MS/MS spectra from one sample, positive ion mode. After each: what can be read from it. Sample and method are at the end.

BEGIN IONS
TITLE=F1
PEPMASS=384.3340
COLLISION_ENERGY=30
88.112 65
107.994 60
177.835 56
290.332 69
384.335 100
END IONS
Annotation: Ion formula probably C27H43O+. The selected precursor is its M+1 isotope peak. Eluted at 1538 s.

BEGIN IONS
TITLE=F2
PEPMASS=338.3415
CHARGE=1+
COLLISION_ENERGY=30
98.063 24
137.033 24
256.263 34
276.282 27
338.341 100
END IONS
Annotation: Ion formula probably C22H44NO+. The spectrum may be mixed. Eluted at 1539 s.

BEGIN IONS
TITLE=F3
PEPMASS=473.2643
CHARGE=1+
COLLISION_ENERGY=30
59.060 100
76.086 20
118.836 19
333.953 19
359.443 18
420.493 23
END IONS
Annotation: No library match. No confident formula. By mass alone: 76.086 C2H10N3+, 59.060 C2H7N2+. Eluted at 1540 s.

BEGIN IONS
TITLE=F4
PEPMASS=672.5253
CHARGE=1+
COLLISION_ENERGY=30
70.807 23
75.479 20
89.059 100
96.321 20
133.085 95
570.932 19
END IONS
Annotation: [M+NH4]+ of C34H70O11; a weak lead is CCCCCCCCCCCCCCOCCOCCOCCOCCOCCOCCOCCOCCOCCOCCO or something close to it. (p = 0.51). Eluted at 1540 s.
Fragment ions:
m/z 133.085 C6H13O3+
m/z 89.059 C4H9O2+
Chance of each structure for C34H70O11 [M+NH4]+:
CCCCCCCCCCCCCCOCCOCCOCCOCCOCCOCCOCCOCCOCCOCCO, p=0.28
CCCCCCCOCCOCCOCCOCCOCCOCCOCCOCCOCCOCCOCCCCCCC, p=0.05
CCCCCCCCOCCOCCOCCOCCOCCOCCOCCOCCOCCOCCOCCCCCC, p=0.04
none of these, p=0.63

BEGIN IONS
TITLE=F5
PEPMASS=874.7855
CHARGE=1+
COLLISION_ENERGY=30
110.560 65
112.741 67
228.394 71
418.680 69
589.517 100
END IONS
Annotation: Ion formula C55H104NO6+; adduct and structure open. A better scan would help confirm this. Some main peaks are unassigned, so the spectrum may be mixed. Eluted at 1540 s.

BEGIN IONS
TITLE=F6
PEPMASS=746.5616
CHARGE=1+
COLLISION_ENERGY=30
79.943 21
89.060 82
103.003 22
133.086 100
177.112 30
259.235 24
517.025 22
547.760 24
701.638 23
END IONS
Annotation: Ion formula probably C37H80NO13+. (p = 0.87). Eluted at 1540 s.
Fragment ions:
m/z 177.112 C8H17O4+
m/z 133.086 C6H13O3+
m/z 103.003 C3H3O4+
m/z 89.060 C4H9O2+
Chance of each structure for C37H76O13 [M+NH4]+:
CCCCCCCCCCCCCOCCOCCOCCOCCOCCOCCOCCOCCOCCOCCOCCOCCO, p=0.31
none of these, p=0.69

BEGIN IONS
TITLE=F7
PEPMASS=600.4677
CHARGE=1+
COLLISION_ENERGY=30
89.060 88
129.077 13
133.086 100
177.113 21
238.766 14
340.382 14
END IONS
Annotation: Likely Polidocanol, CCCCCCCCCCCCOCCOCCOCCOCCOCCOCCOCCOCCOCCO or a close isomer (C30H62O10, [M+NH4]+). (p = 0.86). Eluted at 1541 s.
Fragment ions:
m/z 177.113 C8H17O4+
m/z 133.086 C6H13O3+
m/z 89.060 C4H9O2+
Chance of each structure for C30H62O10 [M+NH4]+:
Polidocanol, CCCCCCCCCCCCOCCOCCOCCOCCOCCOCCOCCOCCOCCO, p=0.86
none of these, p=0.14

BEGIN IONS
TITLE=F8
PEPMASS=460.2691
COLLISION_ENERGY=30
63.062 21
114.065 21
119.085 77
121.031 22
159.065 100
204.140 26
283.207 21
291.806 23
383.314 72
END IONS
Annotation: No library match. No confident formula. By mass alone: 159.065 C7H11O4+, 119.085 C9H11+. The spectrum may be mixed. Eluted at 1543 s.

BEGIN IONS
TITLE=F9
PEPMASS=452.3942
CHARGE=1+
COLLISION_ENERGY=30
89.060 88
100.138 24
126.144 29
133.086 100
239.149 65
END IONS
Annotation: [M+NH4]+ of C24H50O6; a weak lead is CCCCCCCCCCCCCCOCCOCCOCCOCCOCCO or something close to it. (p = 0.51). Eluted at 1544 s.
Fragment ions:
m/z 239.149 C10H23O6+
Chance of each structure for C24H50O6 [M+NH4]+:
CCCCCCCCCCCCCCOCCOCCOCCOCCOCCO, p=0.37
none of these, p=0.63

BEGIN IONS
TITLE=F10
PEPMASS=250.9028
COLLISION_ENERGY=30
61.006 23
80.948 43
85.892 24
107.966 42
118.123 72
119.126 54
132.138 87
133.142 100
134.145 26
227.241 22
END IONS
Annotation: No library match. No confident formula. The spectrum may be mixed. Eluted at 1545 s.

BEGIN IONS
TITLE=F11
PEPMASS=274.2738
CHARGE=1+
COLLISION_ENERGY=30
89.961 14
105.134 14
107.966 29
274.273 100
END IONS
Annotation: Ion formula probably C16H36NO2+. Eluted at 1546 s.

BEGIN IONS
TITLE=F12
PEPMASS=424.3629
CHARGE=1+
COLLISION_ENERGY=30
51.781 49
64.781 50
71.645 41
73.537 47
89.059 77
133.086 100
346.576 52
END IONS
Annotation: Ion formula C22H50NO6+; adduct and structure open. A better scan would help confirm this. Some main peaks are unassigned, so the spectrum may be mixed. Eluted at 1547 s.

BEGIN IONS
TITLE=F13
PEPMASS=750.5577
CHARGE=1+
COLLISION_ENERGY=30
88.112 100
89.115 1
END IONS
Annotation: Ion formula probably C36H80NO14+. This ion alone may not settle the call. (p = 0.58). Eluted at 1548 s.
Fragment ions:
m/z 88.112 C5H14N+

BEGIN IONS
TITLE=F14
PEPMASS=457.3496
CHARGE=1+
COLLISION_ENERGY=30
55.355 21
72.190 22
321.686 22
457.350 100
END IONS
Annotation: Ion formula C24H50NaO6+; adduct and structure open. This ion alone may not settle the call. Eluted at 1548 s.

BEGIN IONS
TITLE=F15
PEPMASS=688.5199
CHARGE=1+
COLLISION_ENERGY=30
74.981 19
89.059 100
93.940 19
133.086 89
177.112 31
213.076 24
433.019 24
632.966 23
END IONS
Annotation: [M+NH4]+ of C34H70O12; a weak lead is CCCCCCCCCCCCOCCOCCOCCOCCOCCOCCOCCOCCOCCOCCOCCO or something close to it. (p = 0.65). Eluted at 1550 s.
Fragment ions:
m/z 213.076 C10H13O5+
m/z 177.112 C8H17O4+
m/z 133.086 C6H13O3+
m/z 89.059 C4H9O2+
Chance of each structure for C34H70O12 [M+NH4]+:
CCCCCCCCCCCCOCCOCCOCCOCCOCCOCCOCCOCCOCCOCCOCCO, p=0.65
none of these, p=0.35

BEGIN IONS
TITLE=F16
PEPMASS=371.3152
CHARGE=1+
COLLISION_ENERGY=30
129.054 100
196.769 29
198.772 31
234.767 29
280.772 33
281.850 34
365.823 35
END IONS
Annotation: Ion formula C22H43O4+; adduct and structure open. A better scan would help confirm this. Some main peaks are unassigned, so the spectrum may be mixed. Eluted at 1551 s.

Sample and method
Source: Caenorhabditis elegans
MS platform: Thermo Orbitrap ID-X Tribrid
Medium: NGM plates with OP50, 51 mM NaCl
Material: whole worms (day 1 adults)
Method: positive mode lipidomics, C18
Genotype: wild type
Time: day 1 adult
Sample metadata: sample source: C.Elegans tissue
Project: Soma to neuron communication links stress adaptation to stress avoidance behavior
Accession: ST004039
